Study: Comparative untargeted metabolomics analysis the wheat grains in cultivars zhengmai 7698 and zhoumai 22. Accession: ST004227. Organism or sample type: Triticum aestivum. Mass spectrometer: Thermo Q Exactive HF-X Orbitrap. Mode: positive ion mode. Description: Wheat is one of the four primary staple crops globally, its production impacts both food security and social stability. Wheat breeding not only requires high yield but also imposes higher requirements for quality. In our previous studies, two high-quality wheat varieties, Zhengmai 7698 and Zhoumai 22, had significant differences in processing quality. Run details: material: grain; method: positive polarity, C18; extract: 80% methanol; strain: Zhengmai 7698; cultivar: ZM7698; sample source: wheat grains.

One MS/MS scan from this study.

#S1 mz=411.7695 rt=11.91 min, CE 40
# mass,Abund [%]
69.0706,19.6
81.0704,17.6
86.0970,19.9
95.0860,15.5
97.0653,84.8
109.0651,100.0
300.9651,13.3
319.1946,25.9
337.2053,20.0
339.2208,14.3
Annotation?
Fragments with one fitting formula: 109.0651 C7H9O+, 97.0653 C6H9O+, 95.0860 C7H11+, 86.0970 C5H12N+, 81.0704 C6H9+, 69.0706 C5H9+. The spectrum may be mixed.
